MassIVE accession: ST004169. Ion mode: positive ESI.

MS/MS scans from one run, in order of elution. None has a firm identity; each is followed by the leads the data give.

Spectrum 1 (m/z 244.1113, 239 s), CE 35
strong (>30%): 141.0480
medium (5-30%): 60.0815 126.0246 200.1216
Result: [M+H]+ of C10H17N3O2S, probably S-methyl-ergothioneine, CSc1ncc(CC(C(=O)[O-])[N+](C)(C)C)[nH]1. Estimated probability 0.80.
Annotated peaks: 200.1216 C9H18N3S+ | 141.0480 C6H9N2S+ | 60.0815 C3H10N+ protonated trimethylamine
Possible structures for C10H17N3O2S [M+H]+ (probability): S-methyl-ergothioneine, CSc1ncc(CC(C(=O)[O-])[N+](C)(C)C)[nH]1 0.80 | other 0.20

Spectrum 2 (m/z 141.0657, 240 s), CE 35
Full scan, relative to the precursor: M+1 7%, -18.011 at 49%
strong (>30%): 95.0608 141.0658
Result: Likely formula C6H8N2O2 ([M+H]+, ion C6H9N2O2+). Estimated probability 0.72.
Annotated peaks: 141.0658 C6H9N2O2+ precursor | 95.0608 C5H7N2+
Possible structures for C6H8N2O2 [M+H]+ (probability): Methylimidazoleacetic acid, Cn1cnc(CC(=O)O)c1 0.32 | other 0.68

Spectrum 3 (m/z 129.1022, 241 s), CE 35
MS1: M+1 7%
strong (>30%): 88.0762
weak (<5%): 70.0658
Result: Ion formula C6H13N2O+; adduct and structure open. Estimated probability 0.99.
Annotated peaks: 88.0762 C4H10NO+

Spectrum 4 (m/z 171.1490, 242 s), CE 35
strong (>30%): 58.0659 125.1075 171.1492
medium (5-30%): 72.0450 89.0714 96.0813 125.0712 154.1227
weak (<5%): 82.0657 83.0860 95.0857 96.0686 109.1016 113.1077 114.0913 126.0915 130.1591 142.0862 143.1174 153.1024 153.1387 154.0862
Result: Likely formula C9H18N2O ([M+H]+, ion C9H19N2O+). Estimated probability 0.72. The spectrum may be mixed.
Annotated peaks: 171.1492 C9H19N2O+ precursor | 154.1227 C9H16NO+ | 153.1387 C9H17N2+ | 143.1174 C7H15N2O+ | 126.0915 C7H12NO+ | 125.1075 C7H13N2+ | 114.0913 C6H12NO+ | 113.1077 C6H13N2+ | 109.1016 C8H13+ | 96.0813 C6H10N+ | 89.0714 C3H9N2O+ | 82.0657 C5H8N+ | 72.0450 C3H6NO+ | 58.0659 C3H8N+

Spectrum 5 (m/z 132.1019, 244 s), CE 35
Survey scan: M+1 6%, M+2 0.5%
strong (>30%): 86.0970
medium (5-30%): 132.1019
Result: Tentatively Leucine, CC(C)CC(N)C(=O)O or a related isomer (C6H13NO2, [M+H]+). Class: Carboxylic acids and derivatives. This scan alone may not settle the call. Estimated probability 0.51.
Annotated peaks: 132.1019 C6H14NO2+ precursor | 86.0970 C5H12N+
Possible structures for C6H13NO2 [M+H]+ (probability): Leucine, CC(C)CC(N)C(=O)O 0.51 | Isoleucine, CCC(C)C(N)C(=O)O 0.08 | other 0.41

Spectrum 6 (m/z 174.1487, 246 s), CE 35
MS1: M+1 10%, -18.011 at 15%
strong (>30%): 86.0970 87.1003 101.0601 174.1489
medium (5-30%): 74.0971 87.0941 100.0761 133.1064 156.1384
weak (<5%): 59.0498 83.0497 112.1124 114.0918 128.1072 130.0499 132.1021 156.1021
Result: Ion formula C9H20NO2+; adduct and structure open. Estimated probability 0.98.
Annotated peaks: 174.1489 C9H20NO2+ precursor | 156.1384 C9H18NO+ | 132.1021 C6H14NO2+ | 128.1072 C7H14NO+ | 114.0918 C6H12NO+ | 112.1124 C7H14N+ | 101.0601 C5H9O2+ | 100.0761 C5H10NO+ | 86.0970 C5H12N+ | 83.0497 C5H7O+ | 74.0971 C4H12N+

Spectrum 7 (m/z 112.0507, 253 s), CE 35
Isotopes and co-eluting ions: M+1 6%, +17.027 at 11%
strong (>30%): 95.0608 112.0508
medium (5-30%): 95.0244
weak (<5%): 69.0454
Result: Ion formula C4H6N3O+; adduct and structure open.

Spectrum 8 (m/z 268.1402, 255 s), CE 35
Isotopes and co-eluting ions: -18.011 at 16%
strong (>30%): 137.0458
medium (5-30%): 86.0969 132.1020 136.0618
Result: Likely formula C11H17N5O3 ([M+H]+, ion C11H18N5O3+). Estimated probability 0.90.
Annotated peaks: 137.0458 C5H5N4O+ | 136.0618 C5H6N5+ | 132.1020 C6H14NO2+ | 86.0969 C5H12N+

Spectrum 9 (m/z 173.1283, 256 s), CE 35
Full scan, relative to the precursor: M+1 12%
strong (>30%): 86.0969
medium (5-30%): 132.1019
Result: Likely formula C8H16N2O2 ([M+H]+, ion C8H17N2O2+). Class: Carboxylic acids and derivatives. Estimated probability 0.80.
Annotated peaks: 132.1019 C6H14NO2+ | 86.0969 C5H12N+

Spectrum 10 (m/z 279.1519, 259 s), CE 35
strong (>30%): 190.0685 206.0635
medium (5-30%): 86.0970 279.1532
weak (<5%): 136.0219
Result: Tentative formulas, best first: C15H23N2OS+ (score 0.62, explains 88%). If right, neutral C15H22N2OS, [M+H]+. If C15H23N2OS+: fragment formulas: 206.0635 C11H12NOS+, 190.0685 C11H12NS+, 86.0970 C5H12N+.

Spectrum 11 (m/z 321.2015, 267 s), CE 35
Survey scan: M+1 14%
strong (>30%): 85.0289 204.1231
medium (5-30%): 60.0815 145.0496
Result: Ion formula probably C14H29N2O6+. Estimated probability 0.67.
Annotated peaks: 204.1231 C9H18NO4+ | 145.0496 C6H9O4+ | 85.0289 C4H5O2+ | 60.0815 C3H10N+

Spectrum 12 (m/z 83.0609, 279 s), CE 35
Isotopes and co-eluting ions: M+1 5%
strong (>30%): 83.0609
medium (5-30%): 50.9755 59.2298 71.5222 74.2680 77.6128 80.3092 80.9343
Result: Ion formula C4H7N2+; adduct and structure open. Possibly formed in the source.

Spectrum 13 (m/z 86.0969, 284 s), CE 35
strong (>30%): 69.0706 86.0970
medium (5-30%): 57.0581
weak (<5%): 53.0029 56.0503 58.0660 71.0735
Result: Likely formula C5H11N ([M+H]+, ion C5H12N+). Estimated probability 0.82.
Annotated peaks: 86.0970 C5H12N+ precursor | 69.0706 C5H9+ | 58.0660 C3H8N+ | 56.0503 C3H6N+

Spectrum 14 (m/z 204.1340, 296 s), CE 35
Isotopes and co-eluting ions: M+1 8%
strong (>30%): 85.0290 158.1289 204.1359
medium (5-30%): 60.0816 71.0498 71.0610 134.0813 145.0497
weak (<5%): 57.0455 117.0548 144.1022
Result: Ion formula probably C8H18N3O3+. Estimated probability 0.58.
Annotated peaks: 204.1359 C8H18N3O3+ precursor | 158.1289 C7H16N3O+ | 144.1022 C7H14NO2+ | 134.0813 C5H12NO3+ | 117.0548 C5H9O3+ | 85.0290 C4H5O2+ | 71.0610 C3H7N2+ | 71.0498 C4H7O+ | 60.0816 C3H10N+ | 57.0455 C2H5N2+

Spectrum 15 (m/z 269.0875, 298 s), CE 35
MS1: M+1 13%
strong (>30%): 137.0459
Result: [M+H]+ of C10H12N4O5, probably Inosine, O=c1nc[nH]c2c1ncn2C1OC(CO)C(O)C1O. Estimated probability 0.75.
Annotated peaks: 137.0459 C5H5N4O+ (piece *n1cnc2c(=O)nc[nH]c21)
Possible structures for C10H12N4O5 [M+H]+ (probability): Inosine, O=c1nc[nH]c2c1ncn2C1OC(CO)C(O)C1O 0.75 | Allopurinol riboside, OCC1OC(n2ncc3c(O)ncnc32)C(O)C1O 0.09 | other 0.16

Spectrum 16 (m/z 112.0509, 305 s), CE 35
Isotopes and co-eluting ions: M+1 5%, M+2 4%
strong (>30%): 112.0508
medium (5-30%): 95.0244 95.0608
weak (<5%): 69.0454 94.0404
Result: Ion formula C4H6N3O+; adduct and structure open.

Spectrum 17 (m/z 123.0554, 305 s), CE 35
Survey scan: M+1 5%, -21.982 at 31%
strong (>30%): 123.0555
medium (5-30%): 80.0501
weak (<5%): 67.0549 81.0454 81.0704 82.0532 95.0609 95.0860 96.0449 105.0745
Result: Tentatively Nicotinamide, NC(=O)c1cccnc1 or a related isomer (C6H6N2O, [M+H]+). Class: Pyridines and derivatives. Estimated probability 0.60.
Annotated peaks: 123.0555 C6H7N2O+ precursor | 96.0449 C5H6NO+ | 95.0609 C5H7N2+ | 81.0454 C4H5N2+ | 80.0501 C5H6N+ | 67.0549 C5H7+
Possible structures for C6H6N2O [M+H]+ (probability): Nicotinamide, NC(=O)c1cccnc1 0.43 | Isonicotinamide, NC(=O)c1ccncc1 0.05 | other 0.52

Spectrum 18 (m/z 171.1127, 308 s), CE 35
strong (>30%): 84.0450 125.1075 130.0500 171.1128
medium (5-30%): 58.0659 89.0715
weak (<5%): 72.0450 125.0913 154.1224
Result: Ion formula C8H15N2O2+; adduct and structure open. Estimated probability 0.99. The spectrum may be mixed.
Annotated peaks: 171.1128 C8H15N2O2+ precursor | 125.1075 C7H13N2+ | 89.0715 C3H9N2O+ | 84.0450 C4H6NO+ | 58.0659 C3H8N+

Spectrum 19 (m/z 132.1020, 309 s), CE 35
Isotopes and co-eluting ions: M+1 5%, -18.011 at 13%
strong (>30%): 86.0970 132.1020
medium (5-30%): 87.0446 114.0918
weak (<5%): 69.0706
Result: Likely formula C6H13NO2 ([M+H]+, ion C6H14NO2+). Estimated probability 0.87.
Annotated peaks: 132.1020 C6H14NO2+ precursor | 114.0918 C6H12NO+ | 87.0446 C4H7O2+ | 86.0970 C5H12N+ | 69.0706 C5H9+

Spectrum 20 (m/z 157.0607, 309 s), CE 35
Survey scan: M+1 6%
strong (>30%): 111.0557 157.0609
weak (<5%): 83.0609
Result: [M+H]+ of C6H8N2O3, probably O=C(O)C(O)Cc1c[nH]cn1. Class: Azoles. Estimated probability 0.79.
Annotated peaks: 157.0609 C6H9N2O3+ precursor | 111.0557 C5H7N2O+
Possible structures for C6H8N2O3 [M+H]+ (probability): O=C(O)C(O)Cc1c[nH]cn1 0.79 | other 0.21

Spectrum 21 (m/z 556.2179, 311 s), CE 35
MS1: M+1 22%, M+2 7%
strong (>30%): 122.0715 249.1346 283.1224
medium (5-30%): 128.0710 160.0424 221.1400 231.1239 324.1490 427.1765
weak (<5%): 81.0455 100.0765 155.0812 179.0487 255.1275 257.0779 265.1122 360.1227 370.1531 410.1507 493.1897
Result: Likely formula C22H33N7O8S ([M+H]+, ion C22H34N7O8S+). Estimated probability 0.76.
Annotated peaks: 493.1897 C21H29N6O6S+ | 427.1765 C17H27N6O5S+ | 160.0424 C6H10NO2S+ | 155.0812 C7H11N2O2+ | 128.0710 C6H10NO2+ | 122.0715 C6H8N3+
Possible structures for C22H33N7O8S [M+H]+ (probability): CC(=C(CCO)SCC(NC(=O)CCC(N)C(=O)O)C(=O)NCC(=O)O)N(C=O)Cc1cnc(C)nc1N (in silico) 0.13 | other 0.87

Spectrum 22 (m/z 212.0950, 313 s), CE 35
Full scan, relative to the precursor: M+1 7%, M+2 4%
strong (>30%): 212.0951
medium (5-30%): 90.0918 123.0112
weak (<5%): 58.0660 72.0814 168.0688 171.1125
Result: Ion formula C7H18NO4S+; adduct and structure open. Class: Organic sulfonic acids and derivatives. Estimated probability 1.00.
Annotated peaks: 212.0951 C7H18NO4S+ precursor | 168.0688 C5H14NO3S+ | 123.0112 C3H7O3S+ | 90.0918 C4H12NO+ | 72.0814 C4H10N+ | 58.0660 C3H8N+
Possible structures for C7H17NO4S [M+H]+ (probability): C[N+](C)(CCO)CCCS(=O)(=O)[O-] 0.30 | other 0.70
